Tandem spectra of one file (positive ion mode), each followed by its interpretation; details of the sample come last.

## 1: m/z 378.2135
**Low abundance [<15%]** 320.157 302.176 300.186 259.127 241.145 239.172 237.152 211.266 197.153 [C12H21O2+] 179.134 161.137 135.121 133.098 119.086 [C9H11+] 107.083 94.073 93.069 79.054 [C6H7+]
**Less abundant [15-50%]** 319.149 301.161 299.187
**Abundant [>50%]** 121.101 [C9H13+]
Ion formula probably C17H32NO8+. This scan alone may not settle the call. Estimated probability 0.81. Eluted at 4.6 min.
Possible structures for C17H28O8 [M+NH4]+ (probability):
C=CC(C)(CCC=C(C)C(=O)OC)OC1OC(CO)C(O)C(O)C1O, p=0.10
other, p=0.90

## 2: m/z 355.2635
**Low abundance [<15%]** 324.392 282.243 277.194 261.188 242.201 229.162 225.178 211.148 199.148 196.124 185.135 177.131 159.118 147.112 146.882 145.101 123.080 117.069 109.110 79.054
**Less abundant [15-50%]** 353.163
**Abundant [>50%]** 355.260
Fragments with one fitting formula: 147.112 C6H15N2O2+, 145.101 C11H13+, 117.069 C9H9+, 79.054 C6H7+. Eluted at 4.7 min.

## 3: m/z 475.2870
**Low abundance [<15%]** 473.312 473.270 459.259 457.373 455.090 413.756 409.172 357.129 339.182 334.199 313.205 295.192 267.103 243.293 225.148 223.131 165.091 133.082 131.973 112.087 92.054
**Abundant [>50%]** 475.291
Unknown. Eluted at 4.7 min.

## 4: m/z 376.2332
**Low abundance [<15%]** 357.271 264.109 240.174 [C17H22N+] 238.154 197.128 189.130 185.141 162.132 107.076 83.085 [C6H11+] 81.067
**Less abundant [15-50%]** 374.280 301.165 [C15H25O6+ loss of C3H9NO] 300.191 119.087 105.068
**Abundant [>50%]** 356.263 299.186 [C16H27O5+ loss of C2H7NO2] 239.165 [C14H23O3+] 179.142 [C12H19O+] 161.131 121.101 [C9H13+]
Ion formula probably C18H34NO7+. Estimated probability 0.67. Eluted at 4.7 min.

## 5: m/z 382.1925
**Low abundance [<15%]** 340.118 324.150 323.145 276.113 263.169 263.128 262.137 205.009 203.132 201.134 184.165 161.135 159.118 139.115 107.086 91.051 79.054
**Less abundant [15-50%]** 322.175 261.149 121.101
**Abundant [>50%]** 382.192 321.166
Ion formula probably C18H30NaO7+. What was isolated is the M+1 isotope of that ion. Estimated probability 0.61. Eluted at 4.7 min.

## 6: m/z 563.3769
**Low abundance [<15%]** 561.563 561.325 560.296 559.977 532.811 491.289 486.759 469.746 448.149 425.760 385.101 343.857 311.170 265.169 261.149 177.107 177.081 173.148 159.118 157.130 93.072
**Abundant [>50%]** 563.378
The ion is C27H56NaO10+. Another ion of the same compound would help confirm this. Eluted at 4.7 min.

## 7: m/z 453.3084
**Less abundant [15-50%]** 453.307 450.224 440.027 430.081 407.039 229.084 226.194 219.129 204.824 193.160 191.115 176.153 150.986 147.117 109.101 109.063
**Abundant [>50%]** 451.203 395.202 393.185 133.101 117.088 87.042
Fragments with one fitting formula: 147.117 C11H15+, 109.101 C8H13+. Eluted at 4.7 min.

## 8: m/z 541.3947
**Low abundance [<15%]** 500.108 479.180 472.270 404.084 315.156 309.830 225.105 188.104 162.120 160.083 158.195 144.078 115.082
**Less abundant [15-50%]** 541.396 [C27H57O10+ precursor] 539.286 539.218 291.217 [C15H31O5+] 225.184 [C14H25O2+] 89.060 [C4H9O2+ (piece *COC(C)CO)]
**Abundant [>50%]** 233.175 [C12H25O4+] 175.133 [C9H19O3+] 117.091 [C6H13O2+]
Likely PPG (9), CC(O)COC(C)COC(C)COC(C)COC(C)COC(C)COC(C)COC(C)COC(C)CO (C27H56O10, [M+H]+). Estimated probability 0.83. Eluted at 4.7 min.
Possible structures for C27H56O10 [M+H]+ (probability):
PPG (9), CC(O)COC(C)COC(C)COC(C)COC(C)COC(C)COC(C)COC(C)COC(C)CO, p=0.83
other, p=0.17

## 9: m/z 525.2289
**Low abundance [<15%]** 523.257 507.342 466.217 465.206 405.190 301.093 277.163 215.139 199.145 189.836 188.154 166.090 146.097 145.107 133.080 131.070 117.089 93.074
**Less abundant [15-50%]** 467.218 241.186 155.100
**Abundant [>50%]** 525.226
Ion formula probably C24H38NaO11+. This scan alone may not settle the call. Eluted at 4.7 min.

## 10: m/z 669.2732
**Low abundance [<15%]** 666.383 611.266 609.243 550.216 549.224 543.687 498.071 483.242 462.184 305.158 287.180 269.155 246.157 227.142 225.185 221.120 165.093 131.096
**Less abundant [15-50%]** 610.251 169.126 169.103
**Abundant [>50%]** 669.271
Unknown. Eluted at 4.7 min.

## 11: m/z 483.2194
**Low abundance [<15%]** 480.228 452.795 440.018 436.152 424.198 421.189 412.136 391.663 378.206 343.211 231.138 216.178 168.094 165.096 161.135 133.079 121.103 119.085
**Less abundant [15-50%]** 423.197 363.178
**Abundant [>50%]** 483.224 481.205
Precursor loses C2H4O2 to 423.197. Fragments with one fitting formula: 119.085 C9H11+. Eluted at 4.7 min.

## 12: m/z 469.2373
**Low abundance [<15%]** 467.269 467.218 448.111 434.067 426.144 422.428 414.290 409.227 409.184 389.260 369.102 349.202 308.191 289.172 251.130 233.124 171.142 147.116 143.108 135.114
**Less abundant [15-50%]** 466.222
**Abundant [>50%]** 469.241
Precursor loses C6H12O6 to 289.172. Fragments with one fitting formula: 147.116 C11H15+. Eluted at 4.7 min.

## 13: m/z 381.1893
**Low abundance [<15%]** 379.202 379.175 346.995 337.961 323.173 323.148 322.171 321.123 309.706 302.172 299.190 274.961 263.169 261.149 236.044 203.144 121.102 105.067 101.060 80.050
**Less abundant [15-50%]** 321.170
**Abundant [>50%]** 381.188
The ion is C18H30NaO7+. This scan alone may not settle the call. Eluted at 4.8 min.

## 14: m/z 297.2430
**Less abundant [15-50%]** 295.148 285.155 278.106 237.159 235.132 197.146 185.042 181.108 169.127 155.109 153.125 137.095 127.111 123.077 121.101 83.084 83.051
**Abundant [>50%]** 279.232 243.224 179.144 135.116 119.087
Ion formula probably C18H33O3+. Eluted at 4.8 min.

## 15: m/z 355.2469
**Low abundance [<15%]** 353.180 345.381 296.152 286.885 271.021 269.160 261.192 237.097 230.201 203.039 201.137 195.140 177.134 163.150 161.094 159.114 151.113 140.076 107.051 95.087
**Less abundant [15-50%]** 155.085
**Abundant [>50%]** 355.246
Ion formula probably C18H36NaO5+. Another ion of the same compound would help confirm this. Eluted at 4.8 min.

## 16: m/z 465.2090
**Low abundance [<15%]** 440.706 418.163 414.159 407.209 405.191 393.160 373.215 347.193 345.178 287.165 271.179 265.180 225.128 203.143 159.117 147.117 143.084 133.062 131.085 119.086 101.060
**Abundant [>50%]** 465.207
Ion formula probably C22H34NaO9+. This scan alone may not settle the call. Eluted at 4.8 min.

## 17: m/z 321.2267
**Low abundance [<15%]** 172.140
**Abundant [>50%]** 171.138 [C10H19O2+ (piece *CCOC(=O)CCCCCCC)]
Likely 2-[2-[2-(2-hydroxyethoxy)ethoxy]ethoxy]ethyl octanoate, CCCCCCCC(=O)OCCOCCOCCOCCO (C16H32O6, [M+H]+). Class: Fatty Acyls. This scan alone may not settle the call. Estimated probability 0.74. Eluted at 4.8 min.
Possible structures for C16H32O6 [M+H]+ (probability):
2-[2-[2-(2-hydroxyethoxy)ethoxy]ethoxy]ethyl octanoate, CCCCCCCC(=O)OCCOCCOCCOCCO, p=0.74
other, p=0.26

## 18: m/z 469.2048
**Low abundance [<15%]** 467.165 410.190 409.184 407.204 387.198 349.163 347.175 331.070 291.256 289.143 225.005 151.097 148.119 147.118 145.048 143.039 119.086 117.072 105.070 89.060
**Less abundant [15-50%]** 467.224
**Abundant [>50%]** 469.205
Ion formula probably C21H34NaO10+. This scan alone may not settle the call. Eluted at 4.9 min.

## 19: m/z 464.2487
**Low abundance [<15%]** 414.161 409.146 407.200 392.156 [C16H26NO10+ loss of C5H12] 388.199 387.256 386.225 385.222 [C20H33O7+ loss of CH5NO3] 347.175 328.182 327.186 325.200 [C18H29O5+] 266.180 207.140 205.161 187.149 145.100 119.084 105.069 [C8H9+]
**Less abundant [15-50%]** 387.204 148.120
**Abundant [>50%]** 147.116 [C11H15+]
C21H38NO10+; most likely C21H34O10 as [M+NH4]+. No structure assigned. This scan alone may not settle the call. Estimated probability 0.86. Eluted at 4.9 min.

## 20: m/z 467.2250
**Low abundance [<15%]** 407.202 [C20H32NaO7+ loss of C2H4O2] 347.180 172.143 147.118 133.086 89.057
**Less abundant [15-50%]** 467.226 [C22H36NaO9+ precursor] 453.307
**Abundant [>50%]** 171.138 [C10H19O2+]
Ion formula probably C22H36NaO9+. This scan alone may not settle the call. Estimated probability 0.79. Eluted at 4.9 min.

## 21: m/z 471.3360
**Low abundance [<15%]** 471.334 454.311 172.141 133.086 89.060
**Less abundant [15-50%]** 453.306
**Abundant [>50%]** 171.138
Fragments with one fitting formula: 171.138 C10H19O2+. Tentative formulas, best first: C24H47N4O3S+ (score 0.19, explains 64%). Eluted at 4.9 min.

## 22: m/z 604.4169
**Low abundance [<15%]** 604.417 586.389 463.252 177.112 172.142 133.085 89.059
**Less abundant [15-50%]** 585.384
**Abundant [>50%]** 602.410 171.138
Fragments with one fitting formula: 171.138 C10H19O2+, 89.059 C4H9O2+. Eluted at 5.0 min.

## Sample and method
Organism or sample type: Homo sapiens
MS platform: maXis impact HD
Method: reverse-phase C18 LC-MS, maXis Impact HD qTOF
Material: stool (fecal swab)
Extract: 90% ethanol-water
Dataset: American Gut Phase 1 - Metabolomics
Keywords: human, stool, fecal, metabolome
